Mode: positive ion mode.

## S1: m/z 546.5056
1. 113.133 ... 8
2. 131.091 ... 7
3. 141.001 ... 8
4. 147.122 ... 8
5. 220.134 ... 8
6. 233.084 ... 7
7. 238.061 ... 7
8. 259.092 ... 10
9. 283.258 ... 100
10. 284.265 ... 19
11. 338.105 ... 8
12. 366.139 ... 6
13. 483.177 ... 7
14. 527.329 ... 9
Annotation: Ion formula probably C32H68NO5+. This scan alone may not settle the call. Much of the strong signal is not assigned to this ion. Observed at 745 s.

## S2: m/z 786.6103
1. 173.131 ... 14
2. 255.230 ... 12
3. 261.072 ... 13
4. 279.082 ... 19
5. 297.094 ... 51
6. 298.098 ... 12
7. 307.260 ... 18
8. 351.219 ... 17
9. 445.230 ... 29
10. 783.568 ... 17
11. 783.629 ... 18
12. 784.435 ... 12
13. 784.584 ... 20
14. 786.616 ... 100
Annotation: By mass alone: 173.131 C13H17+. Observed at 727 s.

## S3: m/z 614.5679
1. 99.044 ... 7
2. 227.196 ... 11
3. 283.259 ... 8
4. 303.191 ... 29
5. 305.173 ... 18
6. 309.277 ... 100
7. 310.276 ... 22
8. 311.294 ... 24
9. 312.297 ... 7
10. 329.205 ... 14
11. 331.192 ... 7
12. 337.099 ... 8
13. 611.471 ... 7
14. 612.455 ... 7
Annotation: Ion formula probably C37H76NO5+. This scan alone may not settle the call. Observed at 700 s.
Peak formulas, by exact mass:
- 311.294 C20H39O2+
- 309.277 C20H37O2+
- 99.044 C5H7O2+

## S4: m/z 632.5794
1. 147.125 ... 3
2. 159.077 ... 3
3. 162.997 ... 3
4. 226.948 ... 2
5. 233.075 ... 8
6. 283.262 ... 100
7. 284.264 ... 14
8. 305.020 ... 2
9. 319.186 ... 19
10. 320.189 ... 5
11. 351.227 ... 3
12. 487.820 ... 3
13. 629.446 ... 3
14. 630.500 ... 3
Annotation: Tentatively CCCCCCCCCCCCCCCC(=O)OCCOCCOCCOCCOCCCCCCCCCCCCC or a related isomer (C37H74O6, [M+NH4]+). Observed at 730 s.
Peak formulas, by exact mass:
- 283.262 C18H35O2+
Possible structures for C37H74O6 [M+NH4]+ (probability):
- CCCCCCCCCCCCCCCC(=O)OCCOCCOCCOCCOCCCCCCCCCCCCC (0.39)
- something else (0.61)

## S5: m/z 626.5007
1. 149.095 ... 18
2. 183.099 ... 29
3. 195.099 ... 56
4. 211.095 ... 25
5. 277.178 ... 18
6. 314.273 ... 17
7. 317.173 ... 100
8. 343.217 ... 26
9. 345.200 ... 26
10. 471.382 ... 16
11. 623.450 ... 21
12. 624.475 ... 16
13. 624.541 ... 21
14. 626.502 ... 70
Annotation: No annotation. Observed at 704 s.

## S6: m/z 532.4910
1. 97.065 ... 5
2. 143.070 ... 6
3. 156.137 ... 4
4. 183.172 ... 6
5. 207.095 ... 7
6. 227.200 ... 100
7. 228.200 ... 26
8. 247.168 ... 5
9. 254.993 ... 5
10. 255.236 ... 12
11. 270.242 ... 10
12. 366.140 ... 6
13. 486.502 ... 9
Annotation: Tentatively 2-[2-(2-tridecoxyethoxy)ethoxy]ethyl dodecanoate, CCCCCCCCCCCCCOCCOCCOCCOC(=O)CCCCCCCCCCC or a related isomer (C31H62O5, [M+NH4]+). Observed at 700 s.
Peak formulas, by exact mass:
- 270.242 C16H32NO2+
- 227.200 C14H27O2+
- 156.137 C9H18NO+
- 143.070 C7H11O3+
- 97.065 C6H9O+
Possible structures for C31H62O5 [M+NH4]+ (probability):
- 2-[2-(2-tridecoxyethoxy)ethoxy]ethyl dodecanoate, CCCCCCCCCCCCCOCCOCCOCCOC(=O)CCCCCCCCCCC (0.69)
- something else (0.31)

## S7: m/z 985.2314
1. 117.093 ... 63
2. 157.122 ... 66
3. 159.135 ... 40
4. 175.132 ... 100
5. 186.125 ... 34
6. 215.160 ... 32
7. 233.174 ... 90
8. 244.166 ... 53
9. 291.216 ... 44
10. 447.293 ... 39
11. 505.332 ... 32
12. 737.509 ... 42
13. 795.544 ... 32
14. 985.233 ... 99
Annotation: No confident match or formula. Observed at 723 s.

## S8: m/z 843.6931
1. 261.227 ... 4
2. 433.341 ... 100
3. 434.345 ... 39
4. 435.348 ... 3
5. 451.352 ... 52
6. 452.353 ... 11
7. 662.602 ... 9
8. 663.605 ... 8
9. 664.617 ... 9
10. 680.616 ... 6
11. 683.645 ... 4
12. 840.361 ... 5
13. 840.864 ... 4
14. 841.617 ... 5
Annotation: Ion formula probably C58H92NaO2+. Observed at 705 s.
Peak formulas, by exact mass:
- 451.352 C29H48NaO2+
- 433.341 C29H46NaO+

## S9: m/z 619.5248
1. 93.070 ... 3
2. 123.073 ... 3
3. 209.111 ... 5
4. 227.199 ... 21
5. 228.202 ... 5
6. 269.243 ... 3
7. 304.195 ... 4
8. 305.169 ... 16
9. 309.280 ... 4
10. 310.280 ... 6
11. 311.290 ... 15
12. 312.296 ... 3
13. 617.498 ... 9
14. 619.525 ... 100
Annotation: Ion formula probably C37H72NaO5+. Another ion of the same compound would help confirm this. Observed at 706 s.

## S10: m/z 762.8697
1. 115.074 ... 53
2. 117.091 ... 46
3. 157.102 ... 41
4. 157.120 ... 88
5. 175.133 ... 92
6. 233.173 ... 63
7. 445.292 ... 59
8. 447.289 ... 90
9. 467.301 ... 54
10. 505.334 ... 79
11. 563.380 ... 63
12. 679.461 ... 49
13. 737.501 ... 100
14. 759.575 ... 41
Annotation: By mass alone: 117.091 C6H13O2+. Observed at 725 s.

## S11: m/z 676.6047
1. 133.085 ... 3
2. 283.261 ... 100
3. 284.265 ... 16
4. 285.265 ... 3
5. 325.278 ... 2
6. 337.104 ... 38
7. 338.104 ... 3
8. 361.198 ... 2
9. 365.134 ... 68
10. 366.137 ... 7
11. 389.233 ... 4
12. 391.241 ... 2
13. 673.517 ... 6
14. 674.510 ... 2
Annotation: [M+NH4]+ of C39H78O7; probably CCCCCCCCCCCCCCCC(=O)OCCOCCOCCOCCOCCOCCCCCCCCCCCCC or a near isomer. Observed at 695 s.

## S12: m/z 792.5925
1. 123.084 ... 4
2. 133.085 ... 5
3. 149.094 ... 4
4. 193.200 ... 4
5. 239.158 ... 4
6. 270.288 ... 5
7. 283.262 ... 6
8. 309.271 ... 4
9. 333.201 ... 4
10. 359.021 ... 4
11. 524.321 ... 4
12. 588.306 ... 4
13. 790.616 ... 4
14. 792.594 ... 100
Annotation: The ion is C44H83NNaO9+. Another ion of the same compound would help confirm this. Observed at 709 s.

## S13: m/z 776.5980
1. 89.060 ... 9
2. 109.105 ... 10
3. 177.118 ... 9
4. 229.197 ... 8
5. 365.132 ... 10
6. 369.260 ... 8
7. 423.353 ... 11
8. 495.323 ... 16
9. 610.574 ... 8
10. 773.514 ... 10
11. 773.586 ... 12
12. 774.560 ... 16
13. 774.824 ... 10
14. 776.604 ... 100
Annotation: Ion formula probably C44H83NNaO8+. Another ion of the same compound would help confirm this. Observed at 747 s.

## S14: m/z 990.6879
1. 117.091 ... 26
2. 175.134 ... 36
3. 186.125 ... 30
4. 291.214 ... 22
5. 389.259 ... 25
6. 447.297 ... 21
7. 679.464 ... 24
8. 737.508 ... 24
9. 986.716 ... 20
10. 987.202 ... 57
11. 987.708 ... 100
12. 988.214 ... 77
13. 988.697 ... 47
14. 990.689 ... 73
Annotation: By mass alone: 117.091 C6H13O2+. Observed at 721 s.

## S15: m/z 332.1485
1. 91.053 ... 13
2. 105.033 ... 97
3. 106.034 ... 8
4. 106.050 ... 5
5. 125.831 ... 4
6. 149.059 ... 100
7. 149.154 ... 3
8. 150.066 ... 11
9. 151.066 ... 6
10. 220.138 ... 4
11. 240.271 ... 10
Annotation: [M+NH4]+ of C18H18O5; probably Diethylene glycol dibenzoate, O=C(OCCOCCOC(=O)c1ccccc1)c1ccccc1 or a near isomer. Class: Benzene and substituted derivatives. Observed at 736 s.
Peak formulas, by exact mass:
- 150.066 C9H10O2+•
- 149.059 C9H9O2+ (C9H13NO3 lost)
- 105.033 C7H5O+
Possible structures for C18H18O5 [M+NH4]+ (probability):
- Diethylene glycol dibenzoate, O=C(OCCOCCOC(=O)c1ccccc1)c1ccccc1 (0.47)
- something else (0.53)

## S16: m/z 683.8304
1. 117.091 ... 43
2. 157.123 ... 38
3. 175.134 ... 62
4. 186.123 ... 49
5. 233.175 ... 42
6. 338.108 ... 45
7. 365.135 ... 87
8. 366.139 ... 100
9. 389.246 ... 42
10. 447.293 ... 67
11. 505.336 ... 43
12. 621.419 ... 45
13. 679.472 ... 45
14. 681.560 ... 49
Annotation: By mass alone: 157.123 C9H17O2+, 117.091 C6H13O2+. Observed at 749 s.

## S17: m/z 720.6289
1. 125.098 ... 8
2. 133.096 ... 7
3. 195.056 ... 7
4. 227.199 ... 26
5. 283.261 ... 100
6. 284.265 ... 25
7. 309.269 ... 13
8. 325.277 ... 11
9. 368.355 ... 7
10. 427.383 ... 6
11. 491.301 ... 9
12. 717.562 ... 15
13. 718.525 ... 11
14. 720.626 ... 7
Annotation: By mass alone: 133.096 C5H13N2O2+. Observed at 699 s.

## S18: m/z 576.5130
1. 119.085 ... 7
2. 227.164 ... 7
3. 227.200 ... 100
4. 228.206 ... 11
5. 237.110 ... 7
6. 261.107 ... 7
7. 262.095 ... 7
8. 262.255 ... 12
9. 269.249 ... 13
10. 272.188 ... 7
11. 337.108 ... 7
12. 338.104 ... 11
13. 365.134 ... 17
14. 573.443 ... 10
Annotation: By mass alone: 119.085 C9H11+. Observed at 718 s.

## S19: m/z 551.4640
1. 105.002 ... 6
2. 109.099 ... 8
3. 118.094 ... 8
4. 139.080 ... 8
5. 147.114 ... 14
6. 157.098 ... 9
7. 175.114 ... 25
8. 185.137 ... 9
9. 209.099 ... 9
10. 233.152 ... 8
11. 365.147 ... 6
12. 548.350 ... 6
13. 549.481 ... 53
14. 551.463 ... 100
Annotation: Ion formula probably C32H64NaO5+. Another ion of the same compound would help confirm this. Observed at 750 s.

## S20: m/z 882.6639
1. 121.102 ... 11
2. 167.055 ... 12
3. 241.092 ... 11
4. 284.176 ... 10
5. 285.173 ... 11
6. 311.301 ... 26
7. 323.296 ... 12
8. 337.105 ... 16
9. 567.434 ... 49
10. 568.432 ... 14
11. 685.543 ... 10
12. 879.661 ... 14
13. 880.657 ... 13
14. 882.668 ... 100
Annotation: Unknown. Observed at 703 s.

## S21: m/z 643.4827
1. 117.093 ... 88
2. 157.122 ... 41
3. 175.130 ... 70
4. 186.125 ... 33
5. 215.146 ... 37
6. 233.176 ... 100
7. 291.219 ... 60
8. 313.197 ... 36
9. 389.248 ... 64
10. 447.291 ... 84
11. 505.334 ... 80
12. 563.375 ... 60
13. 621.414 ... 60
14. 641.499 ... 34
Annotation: By mass alone: 157.122 C9H17O2+. Observed at 693 s.

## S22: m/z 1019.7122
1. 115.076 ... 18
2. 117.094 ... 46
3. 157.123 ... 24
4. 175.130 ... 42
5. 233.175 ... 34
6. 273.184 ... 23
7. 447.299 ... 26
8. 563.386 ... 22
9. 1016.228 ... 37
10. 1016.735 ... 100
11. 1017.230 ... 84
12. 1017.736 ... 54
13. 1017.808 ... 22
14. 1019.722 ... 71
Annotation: By mass alone: 115.076 C6H11O2+. Observed at 752 s.

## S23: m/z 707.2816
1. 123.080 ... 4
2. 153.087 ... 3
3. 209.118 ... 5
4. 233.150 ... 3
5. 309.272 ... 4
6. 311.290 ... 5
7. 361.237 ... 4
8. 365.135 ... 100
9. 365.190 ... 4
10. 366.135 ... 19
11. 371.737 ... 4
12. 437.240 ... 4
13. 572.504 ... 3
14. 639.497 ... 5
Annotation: Ion formula probably C40H44NaO10+. Observed at 737 s.
Peak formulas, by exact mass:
- 365.135 C20H22NaO5+
- 123.080 C8H11O+

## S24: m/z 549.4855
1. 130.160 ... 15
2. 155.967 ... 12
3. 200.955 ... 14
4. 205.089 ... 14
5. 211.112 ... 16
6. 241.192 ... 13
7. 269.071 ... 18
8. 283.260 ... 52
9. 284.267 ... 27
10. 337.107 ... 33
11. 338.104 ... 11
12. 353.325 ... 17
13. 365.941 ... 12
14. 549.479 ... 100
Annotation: By mass alone: 130.160 C8H20N+. Observed at 741 s.

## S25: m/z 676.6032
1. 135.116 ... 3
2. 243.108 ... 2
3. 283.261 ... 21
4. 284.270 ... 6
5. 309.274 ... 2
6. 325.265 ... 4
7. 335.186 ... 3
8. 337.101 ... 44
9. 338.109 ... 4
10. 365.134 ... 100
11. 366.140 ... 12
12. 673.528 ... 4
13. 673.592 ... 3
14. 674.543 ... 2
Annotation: Ion formula probably C39H82NO7+. Observed at 726 s.

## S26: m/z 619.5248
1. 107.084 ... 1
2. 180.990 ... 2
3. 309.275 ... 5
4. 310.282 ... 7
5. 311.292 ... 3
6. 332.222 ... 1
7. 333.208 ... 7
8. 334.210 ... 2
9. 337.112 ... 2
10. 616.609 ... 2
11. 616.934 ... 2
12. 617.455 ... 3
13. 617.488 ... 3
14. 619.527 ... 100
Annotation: Ion formula probably C39H71O5+. This scan alone may not settle the call. Observed at 736 s.

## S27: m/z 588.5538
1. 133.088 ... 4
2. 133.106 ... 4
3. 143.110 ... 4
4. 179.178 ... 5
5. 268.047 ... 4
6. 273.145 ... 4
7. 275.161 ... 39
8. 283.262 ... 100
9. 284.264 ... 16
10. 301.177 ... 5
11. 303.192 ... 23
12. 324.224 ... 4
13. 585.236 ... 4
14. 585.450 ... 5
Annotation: Likely formula C35H70O5 ([M+NH4]+, ion C35H74NO5+). Observed at 699 s.
Peak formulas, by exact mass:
- 283.262 C18H35O2+
Possible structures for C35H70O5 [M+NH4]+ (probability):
- 2-[2-(2-tridecoxyethoxy)ethoxy]ethyl hexadecanoate, CCCCCCCCCCCCCCCC(=O)OCCOCCOCCOCCCCCCCCCCCCC (0.52)
- something else (0.48)

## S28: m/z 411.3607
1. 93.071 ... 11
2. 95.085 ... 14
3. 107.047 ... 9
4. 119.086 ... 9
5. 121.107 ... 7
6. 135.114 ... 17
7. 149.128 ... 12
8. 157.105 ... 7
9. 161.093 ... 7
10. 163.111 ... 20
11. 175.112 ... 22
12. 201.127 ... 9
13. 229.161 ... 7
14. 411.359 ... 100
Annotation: Ion formula probably C29H47O+. This scan alone may not settle the call. Observed at 703 s.

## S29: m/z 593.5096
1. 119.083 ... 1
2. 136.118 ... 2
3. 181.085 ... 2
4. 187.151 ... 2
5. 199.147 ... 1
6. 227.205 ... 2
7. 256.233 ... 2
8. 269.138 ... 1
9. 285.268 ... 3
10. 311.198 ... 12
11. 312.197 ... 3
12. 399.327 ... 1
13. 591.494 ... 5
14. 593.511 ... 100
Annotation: Ion formula probably C35H70NaO5+. Another ion of the same compound would help confirm this. Observed at 715 s.

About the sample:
Source: Homo sapiens
Acquired on: maXis
Study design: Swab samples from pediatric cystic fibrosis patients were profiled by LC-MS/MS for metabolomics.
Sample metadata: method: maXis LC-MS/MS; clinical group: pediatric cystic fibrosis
Project: Pediatric CF samples
Repository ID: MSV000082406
